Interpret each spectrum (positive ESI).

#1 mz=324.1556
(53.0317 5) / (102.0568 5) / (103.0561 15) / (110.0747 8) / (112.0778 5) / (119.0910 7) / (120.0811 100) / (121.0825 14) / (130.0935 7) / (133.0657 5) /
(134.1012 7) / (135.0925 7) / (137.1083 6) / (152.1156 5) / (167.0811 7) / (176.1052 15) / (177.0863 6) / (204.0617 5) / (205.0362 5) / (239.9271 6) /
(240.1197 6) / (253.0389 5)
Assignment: Tentatively Phe-Ala-Ser, CC(NC(=O)C(N)Cc1ccccc1)C(=O)NC(CO)C(=O)O or a related isomer (C15H21N3O5, [M+H]+). It comes off at 1.6 min.
Fragment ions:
  120.0811 C8H10N+
  167.0811 C8H11N2O2+
  177.0863 C6H13N2O4+
  204.0617 C6H10N3O5+
Candidates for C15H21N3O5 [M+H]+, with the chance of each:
  Phe-Ala-Ser, CC(NC(=O)C(N)Cc1ccccc1)C(=O)NC(CO)C(=O)O: 0.14
  Phe-Ser-Ala, CC(NC(=O)C(CO)NC(=O)C(N)Cc1ccccc1)C(=O)O: 0.10
  Phe-Thr-Gly, CC(O)C(NC(=O)C(N)Cc1ccccc1)C(=O)NCC(=O)O: 0.05
  Phe-Gly-Thr, CC(O)C(NC(=O)CNC(=O)C(N)Cc1ccccc1)C(=O)O: 0.04
  not listed: 0.67

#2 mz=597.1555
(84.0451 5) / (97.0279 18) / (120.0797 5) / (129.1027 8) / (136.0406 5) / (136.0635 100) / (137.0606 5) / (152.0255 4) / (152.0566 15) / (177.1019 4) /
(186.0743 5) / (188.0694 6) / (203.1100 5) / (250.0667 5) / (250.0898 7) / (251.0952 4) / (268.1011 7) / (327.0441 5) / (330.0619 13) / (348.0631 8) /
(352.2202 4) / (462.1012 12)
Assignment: Tentatively Nc1ncnc2c1ncn2C1OC(COP(=O)(O)OC2C(CO)OC(n3cnc4c(N)ncnc43)C2O)C(O)C1O or a related isomer (C20H25N10O10P, [M+H]+). It comes off at 2.3 min.
Fragment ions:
  84.0451 C4H6NO+
  97.0279 C5H5O2+
  120.0797 C8H10N+
  129.1027 C6H13N2O+
  152.0566 C5H6N5O+
Candidates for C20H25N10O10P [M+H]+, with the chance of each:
  Nc1ncnc2c1ncn2C1OC(COP(=O)(O)OC2C(CO)OC(n3cnc4c(N)ncnc43)C2O)C(O)C1O: 0.31
  Nc1ncnc2c1ncn2C1OC(COP(=O)(O)OC2C(O)C(CO)OC2n2cnc3c(N)ncnc32)C(O)C1O: 0.10
  Nc1ncnc2c1ncn2C1OC(COP(=O)(O)OCC2OC(n3cnc4c(N)ncnc43)C(O)C2O)C(O)C1O: 0.04
  COC1OC(n2cnc3c(N)ncnc32)C(O)C1OP(=O)(O)OCC1OC(n2cnc3c(N)ncnc32)C(O)C1O: 0.04
  not listed: 0.51

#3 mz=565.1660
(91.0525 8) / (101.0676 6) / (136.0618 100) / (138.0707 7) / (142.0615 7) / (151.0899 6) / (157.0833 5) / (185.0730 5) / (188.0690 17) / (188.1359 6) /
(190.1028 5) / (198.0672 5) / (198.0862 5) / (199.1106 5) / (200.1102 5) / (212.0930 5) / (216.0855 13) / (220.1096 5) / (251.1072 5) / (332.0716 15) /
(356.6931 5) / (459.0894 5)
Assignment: Likely formula C20H25N10O8P ([M+H]+, ion C20H26N10O8P+). It comes off at 2.4 min.
Fragment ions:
  136.0618 C5H6N5+
  212.0930 C11H10N5+
  220.1096 C9H19NO3P+
Candidates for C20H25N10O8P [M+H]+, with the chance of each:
  dApdA, Nc1ncnc2c1ncn2C1CC(O)C(COP(=O)(O)OC2CC(n3cnc4c(N)ncnc43)OC2CO)O1: 0.39
  Nc1ncnc2c1ncn2C1CC(O)C(COP(=O)(O)OCC2OC(n3cnc4c(N)ncnc43)CC2O)O1: 0.11
  Nc1ncnc2c1ncn2C1CC(O)C(COP(=O)(O)OC2CC(CO)OC2n2cnc3c(N)ncnc32)O1: 0.05
  Cc1cn(C2CC(N=[N+]=[N-])C(COP(=O)(O)OCC3CCC(n4cnc5c(N)ncnc54)O3)O2)c(=O)[nH]c1=O: 0.03
  not listed: 0.42

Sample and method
Species: Mus musculus
Mass spectrometer: maXis
Preparation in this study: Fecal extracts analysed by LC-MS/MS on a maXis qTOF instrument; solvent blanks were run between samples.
Run details: time: before antibiotics; material: feces; treatment: antibiotics (ampicillin, vancomycin, neomycin, metronidazole) and bile acid gavage; method: maXis qTOF, LC-MS/MS
Data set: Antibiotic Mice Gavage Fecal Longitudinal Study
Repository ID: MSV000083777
